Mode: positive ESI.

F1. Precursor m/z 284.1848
103.081 47
121.105 79
123.118 69 C9H15+
126.056 42
129.073 45
131.086 70 C10H11+
133.103 54
135.082 39
145.051 291
162.105 46
169.091 42
171.113 100
177.129 37
182.108 50
193.102 52
197.089 38
201.156 42
202.108 1000 C9H16NO4+ (loss of C6H10)
203.117 55
217.089 43
223.094 42
227.145 146
228.120 53
237.116 48
240.020 39
243.149 57
245.149 119
247.080 50
250.175 47
251.048 42
254.134 47
254.208 40
256.135 72
268.133 46
271.157 86
284.186 55 C15H26NO4+ (precursor)
Interpretation: Ion formula probably C15H26NO4+. Confidence 0.86. tR 225 s.

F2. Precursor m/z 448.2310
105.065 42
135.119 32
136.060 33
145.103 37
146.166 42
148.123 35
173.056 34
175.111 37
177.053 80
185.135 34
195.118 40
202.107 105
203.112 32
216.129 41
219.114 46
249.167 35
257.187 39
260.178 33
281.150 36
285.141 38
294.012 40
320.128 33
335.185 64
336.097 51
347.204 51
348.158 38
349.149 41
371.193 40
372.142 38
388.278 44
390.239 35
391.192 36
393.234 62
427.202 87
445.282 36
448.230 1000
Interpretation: Ion formula probably C22H35NNaO7+. This ion alone may not settle the call. tR 244 s.

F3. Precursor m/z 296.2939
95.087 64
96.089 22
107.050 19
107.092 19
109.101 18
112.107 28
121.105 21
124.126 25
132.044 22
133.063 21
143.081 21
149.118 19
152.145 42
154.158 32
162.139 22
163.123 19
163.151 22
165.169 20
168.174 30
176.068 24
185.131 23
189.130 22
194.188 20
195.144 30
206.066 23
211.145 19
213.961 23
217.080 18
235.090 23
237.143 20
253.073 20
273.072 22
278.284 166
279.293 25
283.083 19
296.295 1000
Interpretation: Composition C19H38NO+; not identified further. tR 266 s.

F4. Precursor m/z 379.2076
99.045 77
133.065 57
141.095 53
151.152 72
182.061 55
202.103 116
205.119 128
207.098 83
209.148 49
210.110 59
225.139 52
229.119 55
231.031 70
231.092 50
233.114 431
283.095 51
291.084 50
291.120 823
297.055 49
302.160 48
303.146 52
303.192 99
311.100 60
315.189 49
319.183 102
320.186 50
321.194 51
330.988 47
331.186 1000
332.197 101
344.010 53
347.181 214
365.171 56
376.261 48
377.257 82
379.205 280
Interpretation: Neutral losses: CH4O to 347.181. By mass alone: 99.045 C5H7O2+. Candidate ion formulas, none certain: C16H31N2O8+, score 0.15. tR 320 s.

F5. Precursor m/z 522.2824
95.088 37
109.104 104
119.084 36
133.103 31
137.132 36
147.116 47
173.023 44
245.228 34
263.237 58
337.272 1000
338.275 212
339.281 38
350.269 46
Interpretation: Ion formula probably C24H45NO9P+. A better scan would help confirm this. tR 334 s.

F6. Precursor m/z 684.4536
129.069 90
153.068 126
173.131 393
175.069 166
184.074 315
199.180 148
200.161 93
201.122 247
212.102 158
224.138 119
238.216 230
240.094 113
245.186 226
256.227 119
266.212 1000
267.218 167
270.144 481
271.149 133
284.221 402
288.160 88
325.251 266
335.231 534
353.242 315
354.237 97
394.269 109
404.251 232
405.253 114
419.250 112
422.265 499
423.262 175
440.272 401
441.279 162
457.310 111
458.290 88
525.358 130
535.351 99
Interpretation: By mass alone: 129.069 C10H9+. tR 400 s.

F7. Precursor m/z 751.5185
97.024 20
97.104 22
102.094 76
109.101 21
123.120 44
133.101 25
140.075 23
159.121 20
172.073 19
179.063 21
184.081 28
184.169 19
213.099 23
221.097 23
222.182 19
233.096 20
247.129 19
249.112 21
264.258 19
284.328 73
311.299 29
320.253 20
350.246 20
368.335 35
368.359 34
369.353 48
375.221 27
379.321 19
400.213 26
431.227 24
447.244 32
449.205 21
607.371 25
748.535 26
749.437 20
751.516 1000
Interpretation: By mass alone: 133.101 C10H13+, 109.101 C8H13+. tR 416 s.

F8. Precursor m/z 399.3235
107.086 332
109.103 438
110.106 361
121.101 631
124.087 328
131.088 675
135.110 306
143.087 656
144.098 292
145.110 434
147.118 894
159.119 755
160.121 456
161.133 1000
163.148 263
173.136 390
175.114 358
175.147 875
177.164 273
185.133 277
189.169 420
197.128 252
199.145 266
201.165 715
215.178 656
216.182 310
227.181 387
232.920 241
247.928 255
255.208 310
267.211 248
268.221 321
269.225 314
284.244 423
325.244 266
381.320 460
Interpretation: Ion formula probably C27H43O2+. tR 428 s.

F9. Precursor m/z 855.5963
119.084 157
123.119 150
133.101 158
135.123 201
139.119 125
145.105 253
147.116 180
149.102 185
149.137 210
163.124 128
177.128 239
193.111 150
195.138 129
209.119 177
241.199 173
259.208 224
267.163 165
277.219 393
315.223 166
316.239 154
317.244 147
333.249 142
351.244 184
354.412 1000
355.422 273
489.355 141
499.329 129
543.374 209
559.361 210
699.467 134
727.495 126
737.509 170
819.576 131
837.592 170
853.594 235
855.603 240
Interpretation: Neutral losses: 2 H2O to 819.576. By mass alone: 163.124 C10H15N2+, 133.101 C10H13+. tR 521 s.

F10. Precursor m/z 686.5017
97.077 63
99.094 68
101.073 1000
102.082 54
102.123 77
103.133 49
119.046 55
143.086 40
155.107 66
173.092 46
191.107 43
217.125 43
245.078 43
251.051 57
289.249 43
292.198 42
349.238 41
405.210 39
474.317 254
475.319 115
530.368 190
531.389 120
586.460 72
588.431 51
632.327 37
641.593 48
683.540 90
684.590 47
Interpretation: By mass alone: 155.107 C9H15O2+, 97.077 C5H9N2+. tR 581 s.

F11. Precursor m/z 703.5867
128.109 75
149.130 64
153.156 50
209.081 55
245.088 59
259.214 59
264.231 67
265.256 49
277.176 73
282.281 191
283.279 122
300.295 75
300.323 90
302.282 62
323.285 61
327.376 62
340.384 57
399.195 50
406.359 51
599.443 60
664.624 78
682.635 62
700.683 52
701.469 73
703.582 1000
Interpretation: Ion formula probably C39H79N2O8+. A better scan would help confirm this. tR 688 s.

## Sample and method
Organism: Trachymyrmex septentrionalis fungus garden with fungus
Mass spectrometer: maXis
Strain: JKS1884
Material: fungus garden
Extract: dichloromethane-methanol 2:1
Method: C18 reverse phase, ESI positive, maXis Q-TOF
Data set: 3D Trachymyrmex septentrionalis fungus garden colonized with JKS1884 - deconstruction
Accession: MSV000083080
